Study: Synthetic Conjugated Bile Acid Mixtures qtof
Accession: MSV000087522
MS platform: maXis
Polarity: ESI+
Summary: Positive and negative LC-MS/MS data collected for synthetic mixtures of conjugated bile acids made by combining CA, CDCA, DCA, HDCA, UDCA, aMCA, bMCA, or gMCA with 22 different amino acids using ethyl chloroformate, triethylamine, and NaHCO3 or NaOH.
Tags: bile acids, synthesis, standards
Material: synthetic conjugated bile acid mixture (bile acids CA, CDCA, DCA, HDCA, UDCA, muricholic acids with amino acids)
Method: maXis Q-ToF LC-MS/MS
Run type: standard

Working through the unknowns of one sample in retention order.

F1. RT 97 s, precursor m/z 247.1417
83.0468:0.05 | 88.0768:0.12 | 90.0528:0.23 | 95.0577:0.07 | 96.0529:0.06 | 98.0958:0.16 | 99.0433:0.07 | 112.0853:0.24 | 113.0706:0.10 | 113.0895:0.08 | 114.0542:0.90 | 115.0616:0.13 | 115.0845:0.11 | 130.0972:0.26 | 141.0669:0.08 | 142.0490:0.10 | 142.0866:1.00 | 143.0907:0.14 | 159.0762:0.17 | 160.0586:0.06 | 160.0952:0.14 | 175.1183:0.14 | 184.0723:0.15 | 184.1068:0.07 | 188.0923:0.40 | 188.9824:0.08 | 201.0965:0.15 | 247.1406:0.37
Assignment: Ion C9H19N4O4+, likely [M+H]+ of C9H18N4O4; structure open.
Peak formulas, by exact mass: 88.0768 C4H10NO+; 98.0958 C6H12N+; 113.0706 C5H9N2O+; 130.0972 C5H12N3O+; 141.0669 C6H9N2O2+; 142.0866 C7H12NO2+; 159.0762 C6H11N2O3+ loss of C3H8N2O; 175.1183 C6H15N4O2+ loss of C3H4O2; 184.0723 C7H10N3O3+ loss of C2H9NO; 184.1068 C8H14N3O2+ loss of CH5NO2; 188.0923 C8H14NO4+ loss of CH5N3; 247.1406 C9H19N4O4+ precursor

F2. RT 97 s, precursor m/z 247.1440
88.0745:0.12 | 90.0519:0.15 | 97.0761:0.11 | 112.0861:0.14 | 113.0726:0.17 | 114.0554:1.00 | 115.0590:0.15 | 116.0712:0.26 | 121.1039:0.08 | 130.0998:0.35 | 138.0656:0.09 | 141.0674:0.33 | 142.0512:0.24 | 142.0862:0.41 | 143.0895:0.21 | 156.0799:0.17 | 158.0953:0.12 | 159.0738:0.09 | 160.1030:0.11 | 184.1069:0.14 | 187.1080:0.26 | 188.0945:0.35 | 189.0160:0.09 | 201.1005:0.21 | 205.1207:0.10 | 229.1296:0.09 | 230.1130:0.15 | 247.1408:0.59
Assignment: Ion C9H19N4O4+, likely [M+H]+ of C9H18N4O4; structure open. Class: Carboxylic acids and derivatives.
Ranked candidates for C9H18N4O4 [M+H]+: CCOC(=O)NC(CCCN=C(N)N)C(=O)O 0.11; CC(O)C(=O)NC(CCCNC(=N)N)C(=O)O (in silico) 0.04; 3-hydroxypropionyl arginine, N=C(NCCCC(N)C(=O)O)NC(=O)CCO 0.04; something else 0.81
Peak formulas, by exact mass: 97.0761 C5H9N2+; 112.0861 C5H10N3+; 113.0726 C5H9N2O+; 114.0554 C5H8NO2+; 116.0712 C5H10NO2+; 138.0656 C6H8N3O+; 141.0674 C6H9N2O2+; 142.0512 C6H8NO3+; 142.0862 C7H12NO2+; 184.1069 C8H14N3O2+ loss of CH5NO2; 187.1080 C8H15N2O3+ loss of CH4N2O; 188.0945 C8H14NO4+ loss of CH5N3; 201.1005 C7H13N4O3+ loss of C2H6O; 205.1207 C8H17N2O4+ loss of CH2N2; 229.1296 C9H17N4O3+ loss of H2O; 230.1130 C9H16N3O4+ loss of NH3; 247.1408 C9H19N4O4+ precursor

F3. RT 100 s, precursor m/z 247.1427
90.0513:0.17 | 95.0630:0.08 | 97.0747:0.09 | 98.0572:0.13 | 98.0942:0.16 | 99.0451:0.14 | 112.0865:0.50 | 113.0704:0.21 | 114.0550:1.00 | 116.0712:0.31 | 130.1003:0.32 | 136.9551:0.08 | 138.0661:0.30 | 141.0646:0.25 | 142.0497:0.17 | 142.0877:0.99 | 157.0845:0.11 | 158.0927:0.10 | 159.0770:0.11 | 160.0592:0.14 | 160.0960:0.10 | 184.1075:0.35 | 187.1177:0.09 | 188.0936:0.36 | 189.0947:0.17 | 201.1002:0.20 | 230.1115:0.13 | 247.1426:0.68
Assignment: Ion C9H19N4O4+, likely [M+H]+ of C9H18N4O4; structure open.
Peak formulas, by exact mass: 97.0747 C5H9N2+; 99.0451 C5H7O2+; 112.0865 C5H10N3+; 113.0704 C5H9N2O+; 114.0550 C5H8NO2+; 116.0712 C5H10NO2+; 138.0661 C6H8N3O+; 142.0497 C6H8NO3+; 142.0877 C7H12NO2+; 158.0927 C6H12N3O2+ loss of C3H7NO2; 159.0770 C6H11N2O3+ loss of C3H8N2O; 184.1075 C8H14N3O2+ loss of CH5NO2; 188.0936 C8H14NO4+ loss of CH5N3; 201.1002 C7H13N4O3+ loss of C2H6O; 247.1426 C9H19N4O4+ precursor

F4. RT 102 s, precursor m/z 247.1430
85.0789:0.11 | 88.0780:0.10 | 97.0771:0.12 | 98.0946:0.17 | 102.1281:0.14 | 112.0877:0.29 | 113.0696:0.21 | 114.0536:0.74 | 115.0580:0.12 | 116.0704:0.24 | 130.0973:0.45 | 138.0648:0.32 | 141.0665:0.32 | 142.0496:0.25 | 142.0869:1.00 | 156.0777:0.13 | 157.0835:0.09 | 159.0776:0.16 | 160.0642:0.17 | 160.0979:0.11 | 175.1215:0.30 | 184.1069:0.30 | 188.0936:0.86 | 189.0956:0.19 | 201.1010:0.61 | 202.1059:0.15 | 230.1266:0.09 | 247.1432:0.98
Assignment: Ion C9H19N4O4+, likely [M+H]+ of C9H18N4O4; structure open.
Peak formulas, by exact mass: 88.0780 C4H10NO+; 97.0771 C5H9N2+; 102.1281 C6H16N+; 112.0877 C5H10N3+; 116.0704 C5H10NO2+; 130.0973 C5H12N3O+; 141.0665 C6H9N2O2+; 142.0496 C6H8NO3+; 142.0869 C7H12NO2+; 156.0777 C6H10N3O2+ loss of C3H9NO2; 159.0776 C6H11N2O3+ loss of C3H8N2O; 160.0979 C7H14NO3+ loss of C2H5N3O; 184.1069 C8H14N3O2+ loss of CH5NO2; 188.0936 C8H14NO4+ loss of CH5N3; 247.1432 C9H19N4O4+ precursor

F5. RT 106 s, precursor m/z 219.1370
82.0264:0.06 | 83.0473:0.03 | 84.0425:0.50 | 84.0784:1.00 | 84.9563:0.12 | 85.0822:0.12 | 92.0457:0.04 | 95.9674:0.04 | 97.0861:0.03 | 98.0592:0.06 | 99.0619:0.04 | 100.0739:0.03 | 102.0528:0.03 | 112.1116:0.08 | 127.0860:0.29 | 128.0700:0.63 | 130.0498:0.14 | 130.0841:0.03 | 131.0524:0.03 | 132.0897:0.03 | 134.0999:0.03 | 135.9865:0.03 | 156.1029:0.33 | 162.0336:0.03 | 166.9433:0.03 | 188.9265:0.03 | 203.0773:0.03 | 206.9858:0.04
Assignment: Composition C9H19N2O4+; not identified further. This scan alone may not settle the call.

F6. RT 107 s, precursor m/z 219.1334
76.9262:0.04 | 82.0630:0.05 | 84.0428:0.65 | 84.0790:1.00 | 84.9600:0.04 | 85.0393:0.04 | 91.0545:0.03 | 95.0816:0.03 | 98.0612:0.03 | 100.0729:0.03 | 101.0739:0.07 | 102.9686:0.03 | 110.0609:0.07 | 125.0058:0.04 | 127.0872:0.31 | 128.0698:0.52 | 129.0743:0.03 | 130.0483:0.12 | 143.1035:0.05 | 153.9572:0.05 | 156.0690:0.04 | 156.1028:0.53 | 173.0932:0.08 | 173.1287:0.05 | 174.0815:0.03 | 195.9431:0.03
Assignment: [M+H]+ of C9H18N2O4; best candidate, uncertain: 3-hydroxypropionyl lysine, NCCCCC(NC(=O)CCO)C(=O)O.

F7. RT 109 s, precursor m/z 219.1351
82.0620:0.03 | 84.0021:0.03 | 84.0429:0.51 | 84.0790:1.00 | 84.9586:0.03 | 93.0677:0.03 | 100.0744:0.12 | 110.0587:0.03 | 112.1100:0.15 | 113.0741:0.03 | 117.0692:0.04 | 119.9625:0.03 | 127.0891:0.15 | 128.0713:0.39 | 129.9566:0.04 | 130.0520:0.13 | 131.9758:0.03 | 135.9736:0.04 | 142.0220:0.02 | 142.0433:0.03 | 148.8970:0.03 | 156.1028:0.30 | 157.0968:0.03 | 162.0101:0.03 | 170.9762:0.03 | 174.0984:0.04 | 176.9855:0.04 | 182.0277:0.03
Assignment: Ion C9H19N2O4+, likely [M+H]+ of C9H18N2O4; structure open.

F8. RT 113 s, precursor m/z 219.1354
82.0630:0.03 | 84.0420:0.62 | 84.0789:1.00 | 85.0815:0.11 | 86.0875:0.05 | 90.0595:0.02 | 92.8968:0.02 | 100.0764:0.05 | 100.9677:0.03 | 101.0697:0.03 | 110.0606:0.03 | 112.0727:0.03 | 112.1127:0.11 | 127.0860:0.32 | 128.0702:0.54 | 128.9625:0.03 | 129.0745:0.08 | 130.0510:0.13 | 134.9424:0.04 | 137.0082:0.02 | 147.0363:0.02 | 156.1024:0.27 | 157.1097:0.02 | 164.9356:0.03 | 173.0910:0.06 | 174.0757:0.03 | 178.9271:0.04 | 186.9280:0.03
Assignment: Ion C9H19N2O4+, likely [M+H]+ of C9H18N2O4; structure open.

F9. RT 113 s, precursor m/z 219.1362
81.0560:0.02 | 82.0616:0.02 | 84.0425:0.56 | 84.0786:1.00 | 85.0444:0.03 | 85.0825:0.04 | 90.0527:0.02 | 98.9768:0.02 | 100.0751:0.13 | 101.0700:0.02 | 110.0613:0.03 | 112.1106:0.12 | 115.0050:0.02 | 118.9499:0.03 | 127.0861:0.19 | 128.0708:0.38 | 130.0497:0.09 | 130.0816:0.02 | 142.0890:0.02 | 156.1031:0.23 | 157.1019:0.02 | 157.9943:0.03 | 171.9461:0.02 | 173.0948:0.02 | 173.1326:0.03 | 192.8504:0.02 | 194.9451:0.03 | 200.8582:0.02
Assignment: Ion C9H19N2O4+, likely [M+H]+ of C9H18N2O4; structure open.

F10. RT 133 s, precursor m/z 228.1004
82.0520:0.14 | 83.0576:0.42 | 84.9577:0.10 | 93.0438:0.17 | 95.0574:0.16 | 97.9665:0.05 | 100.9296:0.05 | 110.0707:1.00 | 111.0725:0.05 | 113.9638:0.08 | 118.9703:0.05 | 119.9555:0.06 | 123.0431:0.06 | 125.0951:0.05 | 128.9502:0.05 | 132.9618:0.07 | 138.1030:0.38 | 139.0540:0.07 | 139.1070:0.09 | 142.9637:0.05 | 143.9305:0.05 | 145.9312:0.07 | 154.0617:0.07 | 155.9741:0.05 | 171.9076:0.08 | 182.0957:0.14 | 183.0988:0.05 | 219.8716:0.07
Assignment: Ion C9H14N3O4+, likely [M+H]+ of C9H13N3O4; structure open. Class: Carboxylic acids and derivatives. This scan alone may not settle the call.
Ranked candidates for C9H13N3O4 [M+H]+: CC(O)C(=O)NC(Cc1cnc[nH]1)C(=O)O (in silico) 0.18; something else 0.82
Peak formulas, by exact mass: 93.0438 C5H5N2+; 110.0707 C5H8N3+; 138.1030 C7H12N3+ loss of C2H2O4; 154.0617 C6H8N3O2+ loss of C3H6O2

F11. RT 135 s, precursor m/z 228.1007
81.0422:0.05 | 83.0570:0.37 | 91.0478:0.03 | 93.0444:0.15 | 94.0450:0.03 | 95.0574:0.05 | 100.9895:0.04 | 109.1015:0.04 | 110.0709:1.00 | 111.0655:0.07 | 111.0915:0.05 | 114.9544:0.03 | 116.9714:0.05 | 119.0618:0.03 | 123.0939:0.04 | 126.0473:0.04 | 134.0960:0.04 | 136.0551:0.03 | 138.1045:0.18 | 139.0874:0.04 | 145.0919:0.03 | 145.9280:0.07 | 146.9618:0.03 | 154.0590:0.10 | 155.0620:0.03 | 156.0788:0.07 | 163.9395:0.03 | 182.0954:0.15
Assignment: Ion formula probably C9H14N3O4+. This scan alone may not settle the call.
Ranked candidates for C9H13N3O4 [M+H]+: 2-(ethoxycarbonylamino)-3-(1H-imidazol-5-yl)propanoic acid, CCOC(=O)NC(Cc1cnc[nH]1)C(=O)O 0.23; COCC(=O)NC(Cc1cnc[nH]1)C(=O)O 0.06; something else 0.71
Peak formulas, by exact mass: 93.0444 C5H5N2+; 109.1015 C8H13+; 110.0709 C5H8N3+; 111.0915 C6H11N2+; 138.1045 C7H12N3+ loss of C2H2O4; 182.0954 C8H12N3O2+ loss of CH2O2

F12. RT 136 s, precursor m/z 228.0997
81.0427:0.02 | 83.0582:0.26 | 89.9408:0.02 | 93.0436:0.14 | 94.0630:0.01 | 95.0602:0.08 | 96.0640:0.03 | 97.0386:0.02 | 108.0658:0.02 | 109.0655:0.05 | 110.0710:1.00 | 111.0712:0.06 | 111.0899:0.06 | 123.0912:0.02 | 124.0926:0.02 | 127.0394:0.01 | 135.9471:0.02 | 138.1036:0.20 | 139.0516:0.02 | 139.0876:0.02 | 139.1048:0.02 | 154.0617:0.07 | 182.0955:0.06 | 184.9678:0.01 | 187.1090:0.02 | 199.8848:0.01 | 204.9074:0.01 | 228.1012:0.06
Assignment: Ion formula probably C9H14N3O4+. This scan alone may not settle the call.
Ranked candidates for C9H13N3O4 [M+H]+: 2-(ethoxycarbonylamino)-3-(1H-imidazol-5-yl)propanoic acid, CCOC(=O)NC(Cc1cnc[nH]1)C(=O)O 0.23; COCC(=O)NC(Cc1cnc[nH]1)C(=O)O 0.06; something else 0.71
Peak formulas, by exact mass: 93.0436 C5H5N2+; 95.0602 C5H7N2+; 109.0655 C7H9O+; 110.0710 C5H8N3+; 138.1036 C7H12N3+ loss of C2H2O4; 154.0617 C6H8N3O2+ loss of C3H6O2; 182.0955 C8H12N3O2+ loss of CH2O2; 228.1012 C9H14N3O4+ precursor

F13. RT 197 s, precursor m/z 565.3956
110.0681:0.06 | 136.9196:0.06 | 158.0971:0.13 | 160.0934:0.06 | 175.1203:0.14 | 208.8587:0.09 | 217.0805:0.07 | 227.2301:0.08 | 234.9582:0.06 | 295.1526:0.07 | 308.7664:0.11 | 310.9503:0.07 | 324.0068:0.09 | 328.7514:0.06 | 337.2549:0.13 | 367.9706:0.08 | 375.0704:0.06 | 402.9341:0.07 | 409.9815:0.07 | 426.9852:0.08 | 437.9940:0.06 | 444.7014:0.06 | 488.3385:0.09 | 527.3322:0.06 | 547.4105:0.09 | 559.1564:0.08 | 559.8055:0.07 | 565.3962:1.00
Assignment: Composition C30H53N4O6+; not identified further. This scan alone may not settle the call.

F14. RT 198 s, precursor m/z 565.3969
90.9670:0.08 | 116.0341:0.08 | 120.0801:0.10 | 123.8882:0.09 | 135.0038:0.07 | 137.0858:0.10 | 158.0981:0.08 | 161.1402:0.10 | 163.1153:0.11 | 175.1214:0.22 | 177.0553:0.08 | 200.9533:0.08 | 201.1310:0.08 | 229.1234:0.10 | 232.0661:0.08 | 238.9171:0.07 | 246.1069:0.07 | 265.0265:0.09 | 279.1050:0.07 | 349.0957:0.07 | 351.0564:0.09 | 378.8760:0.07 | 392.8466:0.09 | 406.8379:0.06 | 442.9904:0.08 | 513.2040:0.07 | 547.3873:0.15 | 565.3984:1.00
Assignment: Composition C30H53N4O6+; not identified further. This scan alone may not settle the call.

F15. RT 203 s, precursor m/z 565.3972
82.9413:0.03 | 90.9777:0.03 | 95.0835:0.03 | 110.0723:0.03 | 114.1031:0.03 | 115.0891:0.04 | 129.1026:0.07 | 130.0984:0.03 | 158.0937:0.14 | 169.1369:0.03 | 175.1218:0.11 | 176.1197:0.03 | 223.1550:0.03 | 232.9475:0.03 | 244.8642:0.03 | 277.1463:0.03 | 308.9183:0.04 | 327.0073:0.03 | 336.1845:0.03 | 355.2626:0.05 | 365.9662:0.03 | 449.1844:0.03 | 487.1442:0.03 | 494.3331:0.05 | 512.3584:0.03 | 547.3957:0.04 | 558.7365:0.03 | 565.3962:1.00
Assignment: [M+H]+ of C30H52N4O6; probably Arg-CA, CC(CCC(=O)NC(CCCNC(=N)N)C(=O)O)C1CCC2C3C(O)CC4CC(O)CCC4(C)C3CC(O)C12C or a near isomer. Class: Steroids and steroid derivatives. This scan alone may not settle the call.
Peak formulas, by exact mass: 110.0723 C5H8N3+; 114.1031 C5H12N3+; 129.1026 C6H13N2O+; 130.0984 C5H12N3O+; 158.0937 C6H12N3O2+; 176.1197 C10H14N3+; 336.1845 C18H26NO5+; 565.3962 C30H53N4O6+ precursor

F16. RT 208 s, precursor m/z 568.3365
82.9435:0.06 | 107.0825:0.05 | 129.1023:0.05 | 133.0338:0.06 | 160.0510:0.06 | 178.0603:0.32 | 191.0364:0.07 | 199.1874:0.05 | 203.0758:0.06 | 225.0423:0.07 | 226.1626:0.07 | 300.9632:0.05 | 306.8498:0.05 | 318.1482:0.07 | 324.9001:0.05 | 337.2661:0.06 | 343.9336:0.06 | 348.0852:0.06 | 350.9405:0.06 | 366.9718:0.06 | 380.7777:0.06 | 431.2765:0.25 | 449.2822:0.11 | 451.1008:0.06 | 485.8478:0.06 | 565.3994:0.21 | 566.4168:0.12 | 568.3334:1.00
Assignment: [M+Na]+ of C30H47N3O6; probably His-CA, CC(CCC(=O)NC(Cc1cnc[nH]1)C(=O)O)C1CCC2C3C(O)CC4CC(O)CCC4(C)C3CC(O)C12C or a near isomer. Class: Steroids and steroid derivatives. This scan alone may not settle the call.
Peak formulas, by exact mass: 129.1023 C6H13N2O+; 160.0510 C8H6N3O+; 191.0364 C10H7O4+; 226.1626 C16H20N+; 568.3334 C30H47N3NaO6+ precursor

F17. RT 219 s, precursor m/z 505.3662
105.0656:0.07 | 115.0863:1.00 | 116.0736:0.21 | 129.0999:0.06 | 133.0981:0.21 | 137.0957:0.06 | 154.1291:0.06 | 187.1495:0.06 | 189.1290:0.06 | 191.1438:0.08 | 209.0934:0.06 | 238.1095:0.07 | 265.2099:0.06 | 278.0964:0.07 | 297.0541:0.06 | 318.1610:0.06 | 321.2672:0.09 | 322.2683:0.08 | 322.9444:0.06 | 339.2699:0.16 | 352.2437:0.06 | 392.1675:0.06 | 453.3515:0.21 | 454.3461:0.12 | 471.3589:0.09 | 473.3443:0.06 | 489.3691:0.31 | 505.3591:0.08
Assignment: Ion formula probably C29H49N2O5+.
Peak formulas, by exact mass: 105.0656 C3H9N2O2+; 115.0863 C5H11N2O+; 133.0981 C5H13N2O2+; 137.0957 C9H13O+; 187.1495 C14H19+; 189.1290 C13H17O+; 191.1438 C13H19O+; 209.0934 C10H13N2O3+; 238.1095 C12H16NO4+; 321.2672 C17H37O5+; 473.3443 C28H45N2O4+ loss of CH4O

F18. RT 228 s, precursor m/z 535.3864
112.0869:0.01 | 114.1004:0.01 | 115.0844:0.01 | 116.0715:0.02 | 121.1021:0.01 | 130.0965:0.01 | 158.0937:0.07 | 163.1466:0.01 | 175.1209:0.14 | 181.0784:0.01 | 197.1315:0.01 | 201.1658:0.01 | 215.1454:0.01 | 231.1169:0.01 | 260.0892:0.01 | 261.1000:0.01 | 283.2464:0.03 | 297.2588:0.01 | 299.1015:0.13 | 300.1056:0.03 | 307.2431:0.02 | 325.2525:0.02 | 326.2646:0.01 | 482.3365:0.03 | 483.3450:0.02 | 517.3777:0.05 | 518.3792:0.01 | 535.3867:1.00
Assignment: Ion C29H51N4O5+, likely [M+H]+ of C29H50N4O5; structure open. Class: Steroids and steroid derivatives.
Ranked candidates for C29H50N4O5 [M+H]+: CC(CC(=O)NC(CCCNC(=N)N)C(=O)O)C1CCC2C3CC(O)C4CC(O)CCC4(C)C3CCC12C (in silico) 0.08; CC(CC(=O)NC(CCCNC(=N)N)C(=O)O)C1CCC2C3C(O)CC4CC(O)CCC4(C)C3CCC12C (in silico) 0.06; something else 0.86
Peak formulas, by exact mass: 112.0869 C5H10N3+; 116.0715 C5H10NO2+; 121.1021 C9H13+; 130.0965 C5H12N3O+; 158.0937 C6H12N3O2+; 163.1466 C7H19N2O2+; 175.1209 C6H15N4O2+; 181.0784 C12H9N2+; 201.1658 C15H21+; 215.1454 C15H19O+; 231.1169 C18H15+; 261.1000 C12H13N4O3+; 283.2464 C21H31+; 297.2588 C22H33+; 307.2431 C18H31N2O2+; 326.2646 C21H32N3+; 482.3365 C29H44N3O3+ loss of 2 H2O + NH3; 517.3777 C29H49N4O4+ loss of H2O; 535.3867 C29H51N4O5+ precursor

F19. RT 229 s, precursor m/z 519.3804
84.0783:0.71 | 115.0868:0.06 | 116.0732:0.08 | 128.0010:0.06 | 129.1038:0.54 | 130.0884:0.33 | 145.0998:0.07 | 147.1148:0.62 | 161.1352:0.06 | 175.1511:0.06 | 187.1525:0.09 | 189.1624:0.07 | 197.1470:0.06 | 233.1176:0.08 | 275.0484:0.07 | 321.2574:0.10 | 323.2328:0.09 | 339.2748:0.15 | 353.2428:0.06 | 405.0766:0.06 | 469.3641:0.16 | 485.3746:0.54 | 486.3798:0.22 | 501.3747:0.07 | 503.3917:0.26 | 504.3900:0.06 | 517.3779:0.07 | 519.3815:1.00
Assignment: Ion formula probably C30H51N2O5+. Class: Steroids and steroid derivatives.
Ranked candidates: Lys-bMCA, CC(CCC(=O)NC(CCCCN)C(=O)O)C1CCC2C3C(O)C(O)C4CC(O)CCC4(C)C3CCC12C as [M+H-H2O]+ (in silico) 0.12; CC(CCC(=O)NC(CCCCN)C(=O)O)C12CCC3C4C(O)CC5CC(O)CCC5(C)C4CCC31C2 as [M+H]+ 0.07; CC(CCC(=O)NC(CCCCN)C(=O)O)C1CCC2C3C(=O)CC4CC(O)CCC4(C)C3CCC12C as [M+H]+ (in silico) 0.03; something else 0.78
Peak formulas, by exact mass: 115.0868 C5H11N2O+; 129.1038 C6H13N2O+; 130.0884 C6H12NO2+; 145.0998 C6H13N2O2+; 147.1148 C6H15N2O2+; 161.1352 C12H17+; 175.1511 C13H19+; 189.1624 C9H21N2O2+; 233.1176 C14H17O3+; 321.2574 C19H33N2O2+; 323.2328 C18H31N2O3+; 353.2428 C19H33N2O4+; 469.3641 C26H49N2O5+ loss of C4H2; 501.3747 C30H49N2O4+ loss of H2O
